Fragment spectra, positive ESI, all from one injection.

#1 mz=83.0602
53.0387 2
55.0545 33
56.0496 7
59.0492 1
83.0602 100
C4H7N2+; most likely C4H6N2 as [M+H]+. No structure assigned. Observed at 2.3 min.

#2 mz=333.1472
67.0542 10 C5H7+
86.0057 20 C3H4NS+
97.0104 17 C5H5S+
109.1009 11 C8H13+
116.0162 14 C4H6NOS+
137.0958 15 C9H13O+
154.1223 10 C9H16NO+
184.1325 9 C10H18NO2+
212.1099 33 C11H18NOS+
230.1203 15 C11H20NO2S+
230.1389 13 C11H20NO4+
240.1048 10 C12H18NO2S+ loss of C2H7NO3
298.1100 12 C14H20NO4S+ loss of H2O + NH3
333.1470 100 C14H25N2O5S+ precursor
C14H25N2O5S+; most likely C14H24N2O5S as [M+H]+. No structure assigned. Likely class: Carboxylic acids and derivatives. (p = 0.88). Observed at 2.3 min.
Ranked candidates for C14H24N2O5S [M+H]+: O=C(O)CCCCCCCC1NC(C(=O)NCC(=O)O)CS1 (in silico), p=0.17; none of these, p=0.83

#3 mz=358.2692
69.0698 5 C5H9+
86.0962 100 C5H12N+
199.1801 33 C11H23N2O+
227.1749 19 C12H23N2O2+
245.1855 5 C12H25N2O3+
C18H36N3O4+; most likely C18H35N3O4 as [M+H]+. No structure assigned. (p = 0.99). Observed at 2.4 min.
Ranked candidates for C18H35N3O4 [M+H]+: Leu-leu-leu, CC(C)CC(N)C(=O)NC(CC(C)C)C(=O)NC(CC(C)C)C(=O)O, p=0.15; Ile-Ile-Ile, CCC(C)C(N)C(=O)NC(C(=O)NC(C(=O)O)C(C)CC)C(C)CC, p=0.04; none of these, p=0.81

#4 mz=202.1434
55.0544 12 C4H7+
57.0701 21 C4H9+
69.0698 21 C5H9+
72.0807 25 C4H10N+
81.0698 12 C6H9+
93.0698 19 C7H9+
97.1011 14 C7H13+
118.0861 12 C5H12NO2+ loss of C5H8O
121.1010 40 C9H13+ loss of CH7NO3
138.1275 16 C9H16N+ loss of CH2O2 + H2O
139.1115 23 C9H15O+ loss of CH5NO2
156.1382 14 C9H18NO+ loss of CH2O2
166.1221 14 C10H16NO+ loss of 2 H2O
184.1329 100 C10H18NO2+ loss of H2O
Tentatively 10-amino-10-oxodecanoic acid, NC(=O)CCCCCCCCC(=O)O (C10H19NO3, [M+H]+). (p = 0.59). Observed at 2.4 min.
Ranked candidates for C10H19NO3 [M+H]+: 10-amino-10-oxodecanoic acid, NC(=O)CCCCCCCCC(=O)O, p=0.59; 8-amino-3,6-dimethyl-8-oxooctanoic acid, CC(CCC(C)CC(=O)O)CC(N)=O, p=0.08; none of these, p=0.33

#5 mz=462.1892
56.0497 34 C3H6N+
70.0651 44 C4H8N+
76.0215 39 C2H6NS+
84.0443 46 C4H6NO+
86.0963 44 C5H12N+
104.0527 48 C4H10NS+
130.0498 26 C5H8NO3+
133.0316 44 C5H9O2S+
150.0581 100 C5H12NO2S+
162.0216 37 C5H8NO3S+
177.0325 73
179.0482 34
333.1473 35 C14H25N2O5S+
462.1884 25 C19H32N3O8S+ precursor
C19H32N3O8S+; most likely C19H31N3O8S as [M+H]+. No structure assigned. Likely class: Carboxylic acids and derivatives. (p = 0.76). Observed at 2.4 min.
Ranked candidates for C19H31N3O8S [M+H]+: CCCCCC=CC(SCC(NC(=O)CCC(N)C(=O)O)C(=O)NCC(=O)O)C(=O)O (in silico), p=0.07; CCCCCC(C=O)C(C=O)SCC(NC(=O)CCC(N)C(=O)O)C(=O)NCC(=O)O (in silico), p=0.03; none of these, p=0.90

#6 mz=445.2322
72.0806 69 C4H10N+
137.0593 100 C8H9O2+
179.0697 16 C10H11O3+
249.1591 4
250.1431 58 C14H20NO3+
267.1696 42 C14H23N2O3+
445.2321 32 C24H33N2O6+ precursor
Tentatively JBIR-94, COc1cc(CCC(=O)NCCCCNC(=O)CCc2ccc(O)c(OC)c2)ccc1O (C24H32N2O6, [M+H]+). (p = 0.69). Observed at 2.4 min.
Ranked candidates for C24H32N2O6 [M+H]+: JBIR-94, COc1cc(CCC(=O)NCCCCNC(=O)CCc2ccc(O)c(OC)c2)ccc1O, p=0.69; none of these, p=0.31

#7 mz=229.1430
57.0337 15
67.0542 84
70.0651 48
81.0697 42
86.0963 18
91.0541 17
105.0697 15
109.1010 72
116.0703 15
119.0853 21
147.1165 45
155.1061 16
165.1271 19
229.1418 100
Neutral losses: CH2O2 + H2O to 165.1271. By mass alone: 165.1271 C11H17O+, 155.1061 C9H15O2+, 109.1010 C8H13+, 86.0963 C5H12N+, 81.0697 C6H9+, 70.0651 C4H8N+, 67.0542 C5H7+, 57.0337 C3H5O+. Observed at 2.4 min.

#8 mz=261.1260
55.0544 14 C4H7+
58.9952 12 C2H3S+
81.0698 17 C6H9+
86.0963 12 C5H12N+
100.1119 31 C6H14N+
115.0575 11 C6H11S+
116.0163 23 C4H6NOS+
116.0526 18 C5H10NS+
120.0806 15 C8H10N+
141.0730 15 C8H13S+
158.0995 70 C8H16NS+
158.1172 39 C8H16NO2+
244.0998 42 C11H18NO3S+ loss of NH3
261.1264 100 C11H21N2O3S+ precursor
[M+H]+ of C11H20N2O3S; a weak lead is 2-[(2-pentyl-1,3-thiazolidine-4-carbonyl)amino]acetic acid, CCCCCC1NC(C(=O)NCC(=O)O)CS1 or something close to it. (p = 0.65). Observed at 2.4 min.
Ranked candidates for C11H20N2O3S [M+H]+: 2-[(2-pentyl-1,3-thiazolidine-4-carbonyl)amino]acetic acid, CCCCCC1NC(C(=O)NCC(=O)O)CS1, p=0.65; none of these, p=0.35

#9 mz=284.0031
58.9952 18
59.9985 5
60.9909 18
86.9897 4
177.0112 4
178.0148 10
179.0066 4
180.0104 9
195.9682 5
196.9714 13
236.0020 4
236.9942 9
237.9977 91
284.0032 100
Neutral losses: CH2O2 to 237.9977. Candidate ion formulas, none certain: C11H10NO4S2+ 0.13. Observed at 2.4 min.

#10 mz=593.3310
136.0753 14 C8H10NO+
164.0701 15 C9H10NO2+
211.1223 17 C14H15N2+
212.1301 10 C14H16N2+•
225.1380 13 C15H17N2+
270.1355 8
271.1434 10 C16H19N2O2+
285.1589 41 C17H21N2O2+
343.1640 54 C19H23N2O4+
344.1714 100 C19H24N2O4+•
345.1704 7
468.2474 11 C26H34N3O5+
469.2553 7
593.3308 41 C33H45N4O6+ precursor
C33H45N4O6+; most likely C33H44N4O6 as [M+H]+. No structure assigned. (p = 0.74). Observed at 2.4 min.
Ranked candidates for C33H44N4O6 [M+H]+: CCC1=C(C)C(CC2=NC(=Cc3[nH]c(CC4NC(=O)C(C)C4CC)c(C)c3CCC(=O)O)C(CCC(=O)O)=C2C)NC1=O (in silico), p=0.17; none of these, p=0.83

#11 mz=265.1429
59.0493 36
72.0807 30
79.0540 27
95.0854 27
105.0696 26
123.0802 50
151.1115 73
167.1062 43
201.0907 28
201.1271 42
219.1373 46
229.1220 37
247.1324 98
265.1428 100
Neutral losses: H2O to 247.1324, 2 H2O to 229.1220, CH2O2 to 219.1373, CH2O2 + H2O to 201.1271. By mass alone: 151.1115 C10H15O+, 123.0802 C8H11O+, 105.0696 C8H9+, 95.0854 C7H11+, 79.0540 C6H7+, 72.0807 C4H10N+, 59.0493 C3H7O+. Observed at 2.5 min.

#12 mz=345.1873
67.0543 3 C5H7+
72.0808 2
81.0698 3 C6H9+
86.0963 3
93.0698 2 C7H9+
95.0854 3 C7H11+
123.0802 3 C8H11O+
186.1489 2
273.1666 51 C12H26NaO5+ loss of C3H4O2
284.0670 3
291.1955 6
312.0621 3
330.0740 2
345.1870 100 C15H30NaO7+ precursor
C15H30NaO7+; most likely C15H30O7 as [M+Na]+. No structure assigned. This ion alone may not settle the call. (p = 0.90). Observed at 2.5 min.

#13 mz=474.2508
58.9952 15 C2H3S+
71.0855 19 C5H11+
81.0698 12 C6H9+
85.0105 21 C4H5S+
86.0057 33 C3H4NS+
91.0540 10 C7H7+
102.0371 19 C4H8NS+
131.0160 19 C5H7O2S+
132.0111 100 C4H6NO2S+
148.0423 77 C5H10NO2S+
176.0373 12 C6H10NO3S+
291.1952 11 C18H27O3+
438.2297 30 C23H36NO5S+ loss of 2 H2O
456.2404 26 C23H38NO6S+ loss of H2O
C23H40NO7S+; most likely C23H39NO7S as [M+H]+. No structure assigned. Likely class: Carboxylic acids and derivatives. (p = 0.86). Observed at 2.5 min.

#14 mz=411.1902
72.0807 5 C4H10N+
89.0383 5 C7H5+
89.1071 3
91.0540 4 C7H7+ benzyl/tropylium
117.0332 20 C8H5O+
119.0489 11 C8H7O+
145.0281 57 C9H5O2+
147.0436 57 C9H7O2+ coumaroyl acylium
149.0594 7 C9H9O2+
177.0542 100 C10H9O3+ feruloyl acylium
218.1172 5 C13H16NO2+
235.1436 30 C13H19N2O2+
265.1540 25 C14H21N2O3+
411.1901 8 C23H27N2O5+ precursor
Likely COc1cc(C=CC(=O)NCCCCNC(=O)C=Cc2ccc(O)cc2)ccc1O (C23H26N2O5, [M+H]+). (p = 0.73). Observed at 2.5 min.
Ranked candidates for C23H26N2O5 [M+H]+: COc1cc(C=CC(=O)NCCCCNC(=O)C=Cc2ccc(O)cc2)ccc1O, p=0.73; Coumaroyl feruloylputrescine, COc1cc(C=CC(=O)N(CCCCN)C(=O)C=Cc2ccc(O)cc2)ccc1O, p=0.04; none of these, p=0.23

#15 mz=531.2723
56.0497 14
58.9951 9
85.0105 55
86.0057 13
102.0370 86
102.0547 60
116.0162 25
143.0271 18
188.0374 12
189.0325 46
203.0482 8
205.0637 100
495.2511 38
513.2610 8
Neutral losses: 2 H2O to 495.2511. Candidate ion formulas, none certain: C25H43N2O8S+ 0.77. The first would be C25H42N2O8S as [M+H]+. Assuming C25H43N2O8S+: fragment formulas: 513.2610 C25H41N2O7S+, 495.2511 C25H39N2O6S+, 188.0374 C7H10NO3S+, 143.0271 C5H7N2OS+, 116.0162 C4H6NOS+, 102.0547 C4H8NO2+, 102.0370 C4H8NS+, 86.0057 C3H4NS+, 85.0105 C4H5S+, 58.9951 C2H3S+, 56.0497 C3H6N+. Observed at 2.5 min.

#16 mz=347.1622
67.0542 10 C5H7+
86.0057 14 C3H4NS+
93.0696 9 C7H9+
97.0104 17 C5H5S+
109.1009 10 C8H13+
116.0162 12 C4H6NOS+
137.0958 17 C9H13O+
154.1222 9 C9H16NO+
186.1485 9 C10H20NO2+
212.1098 23 C11H18NOS+
244.1355 14 C12H22NO2S+
244.1544 14 C12H22NO4+
298.1099 14 C14H20NO4S+ loss of CH7NO
347.1624 100 C15H27N2O5S+ precursor
Best ion formula, uncertain: C15H27N2O5S+. This ion alone may not settle the call. (p = 0.81). Observed at 2.5 min.

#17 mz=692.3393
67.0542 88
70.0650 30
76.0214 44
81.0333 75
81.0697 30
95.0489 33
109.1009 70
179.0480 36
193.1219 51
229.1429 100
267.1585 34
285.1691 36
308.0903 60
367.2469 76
By mass alone: 109.1009 C8H13+, 95.0489 C6H7O+, 81.0697 C6H9+, 81.0333 C5H5O+, 70.0650 C4H8N+, 67.0542 C5H7+. Candidate ion formulas, none certain: C37H51NNaO10+ 0.09. Observed at 2.5 min.

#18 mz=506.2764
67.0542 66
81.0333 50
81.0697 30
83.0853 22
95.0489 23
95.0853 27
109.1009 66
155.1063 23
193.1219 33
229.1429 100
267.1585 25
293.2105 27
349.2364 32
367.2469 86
Candidate ion formulas, none certain: C24H44NO8S+ 0.77. Assuming C24H44NO8S+: main product ions: 367.2469 C21H35O5+, 349.2364 C21H33O4+, 293.2105 C18H29O3+, 267.1585 C15H23O4+, 229.1429 C12H21O4+, 193.1219 C12H17O2+, 155.1063 C9H15O2+, 109.1009 C8H13+, 95.0853 C7H11+, 95.0489 C6H7O+, 83.0853 C6H11+, 81.0697 C6H9+, 81.0333 C5H5O+, 67.0542 C5H7+. Observed at 2.5 min.

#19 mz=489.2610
55.0544 30 C4H7+
67.0542 74 C5H7+
81.0333 28 C5H5O+
81.0697 28 C6H9+
83.0490 31 C5H7O+
93.0697 25 C7H9+
109.1009 75 C8H13+
139.1115 100 C9H15O+
155.1063 69 C9H15O2+
173.1169 55 C9H17O3+
211.1324 72 C12H19O3+
293.2104 96 C18H29O3+
471.2513 33 C23H39N2O6S+ loss of H2O
489.2616 56 C23H41N2O7S+ precursor
Best ion formula, uncertain: C23H41N2O7S+. This ion alone may not settle the call. (p = 0.53). Observed at 2.5 min.

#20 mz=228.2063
55.0544 23 C4H7+
57.0700 18 C4H9+
67.0544 20 C5H7+
69.0699 19 C5H9+
72.0807 100 C4H10N+
81.0698 33 C6H9+
95.0854 32 C7H11+
147.1164 20
156.1375 19 C9H18NO+ loss of C3H8N2
168.0734 19
182.0597 25
182.1542 20 C11H20NO+ loss of CH6N2
183.1486 50 C10H19N2O+ loss of C2H7N
210.1477 24
The ion is C12H26N3O+. A better scan would help confirm this. (p = 0.94). Observed at 2.5 min.

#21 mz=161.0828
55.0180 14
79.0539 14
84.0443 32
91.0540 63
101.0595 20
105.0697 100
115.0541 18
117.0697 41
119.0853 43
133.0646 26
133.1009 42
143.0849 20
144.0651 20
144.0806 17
By mass alone: 144.0806 C10H10N+, 119.0853 C9H11+, 117.0697 C9H9+, 115.0541 C9H7+, 105.0697 C8H9+, 91.0540 C7H7+, 84.0443 C4H6NO+, 55.0180 C3H3O+. Observed at 2.5 min.

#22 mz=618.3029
55.0544 34 C4H7+
67.0542 100 C5H7+
76.0214 69 C2H6NS+
81.0333 42 C5H5O+
83.0489 42 C5H7O+
109.1009 87 C8H13+
139.1114 99 C9H15O+
155.1062 67 C9H15O2+
162.0215 32 C5H8NO3S+
173.1168 63 C9H17O3+
179.0480 63
211.1323 95 C12H19O3+
293.2104 80 C18H29O3+
308.0902 81
Best ion formula, uncertain: C28H48N3O10S+. This ion alone may not settle the call. (p = 0.61). Observed at 2.5 min.

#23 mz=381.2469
59.0493 100 C3H7O+
67.0542 4
70.0651 4
72.0807 19
81.0697 4
89.1070 3
93.0696 3
95.0853 4
103.0751 9 C5H11O2+
117.0907 4
131.0700 63 C6H11O3+
147.0437 6 C9H7O2+
346.2730 5
363.2995 15
Best ion formula, uncertain: C18H37O8+. (p = 0.55). Observed at 2.5 min.
Ranked candidates for C18H36O8 [M+H]+: CC(O)COC(C)COC(C)COC(C)C(=O)OC(C)COC(C)CO, p=0.12; CC(O)COC(C)COC(C)COC(C)COC(C)COC(C)C(=O)O (in silico), p=0.08; none of these, p=0.80

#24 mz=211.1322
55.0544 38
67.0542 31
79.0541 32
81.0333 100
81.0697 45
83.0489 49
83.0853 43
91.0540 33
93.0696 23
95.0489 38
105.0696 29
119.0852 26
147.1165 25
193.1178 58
Neutral losses: CH2O2 + H2O to 147.1165. By mass alone: 147.1165 C11H15+, 119.0852 C9H11+, 105.0696 C8H9+, 95.0489 C6H7O+, 93.0696 C7H9+, 91.0540 C7H7+, 83.0853 C6H11+, 83.0489 C5H7O+, 81.0697 C6H9+, 81.0333 C5H5O+, 79.0541 C6H7+, 67.0542 C5H7+, 55.0544 C4H7+. Observed at 2.6 min.

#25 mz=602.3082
55.0545 23 C4H7+
58.9952 23 C2H3S+
76.0214 100 C2H6NS+
84.0442 22 C4H6NO+
97.1010 24 C7H13+
116.0162 32 C4H6NOS+
125.0958 19 C8H13O+
162.0216 48 C5H8NO3S+
179.0481 86
277.2157 27 C18H29O2+
295.2261 21 C18H31O3+
308.0904 26
370.2404 20 C20H36NO3S+
473.2669 29 C23H41N2O6S+
C28H48N3O9S+; most likely C28H47N3O9S as [M+H]+. No structure assigned. (p = 0.83). Observed at 2.6 min.

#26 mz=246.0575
57.0701 5
70.0650 6
85.0283 36 C4H5O2+
86.0963 22
87.0995 11
88.0755 7
176.0523 6 C10H10NS+ loss of C3H2O2
204.0475 13 C11H10NOS+ loss of C2H2O
205.1307 10
212.0703 23 C13H10NO2+ loss of H2S
213.0777 6 C13H11NO2+•
228.0474 32 C13H10NOS+ loss of H2O
231.0343 17 C12H9NO2S+•
246.0579 100 C13H12NO2S+ precursor
C13H12NO2S+; most likely C13H11NO2S as [M+H]+. No structure assigned. (p = 0.80). Observed at 2.6 min.

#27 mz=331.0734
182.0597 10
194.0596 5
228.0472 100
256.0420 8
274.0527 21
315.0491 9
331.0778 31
Candidate ion formulas, none certain: C16H15N2O4S+ 0.74. The first would be C16H14N2O4S as [M+H]+. Assuming C16H15N2O4S+: main product ions: 274.0527 C14H12NO3S+, 256.0420 C14H10NO2S+, 228.0472 C13H10NOS+, 194.0596 C13H8NO+, 182.0597 C12H8NO+. Observed at 2.6 min.

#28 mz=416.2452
55.0534 19 C4H7+
67.0531 21
71.0843 20
81.0685 29
83.0841 18
93.0684 23
95.0841 21
97.0997 21
122.0268 55 C3H8NO2S+
216.1049 37 C10H18NO2S+
230.1205 29 C11H20NO2S+
277.2158 100 C18H29O2+
295.2263 33 C18H31O3+
416.2479 44 C21H38NO5S+ precursor
C21H38NO5S+; most likely C21H37NO5S as [M+H]+. No structure assigned. (p = 0.74). Observed at 2.6 min.

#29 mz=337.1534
89.0383 4 C7H5+
117.0332 18 C8H5O+
144.0805 8 C10H10N+
145.0281 47 C9H5O2+
149.0594 6 C9H9O2+
177.0542 100 C10H9O3+ feruloyl acylium
186.0546 4
319.2394 3
Likely COc1cc(C=CC(=O)NCCc2c[nH]c3ccccc23)ccc1O (C20H20N2O3, [M+H]+). (p = 0.76). Observed at 2.6 min.
Ranked candidates for C20H20N2O3 [M+H]+: COc1cc(C=CC(=O)NCCc2c[nH]c3ccccc23)ccc1O, p=0.76; none of these, p=0.24

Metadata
Organism or sample type: Mus musculus
MS platform: Q Exactive
This injection: time: 12 days; method: C8 reverse phase, positive ESI, Q Exactive Plus, ddMS2; material: stomach tissue; health: uninfected; stomach position: right
Dataset: Mice GIMap Stomach Positive
Repository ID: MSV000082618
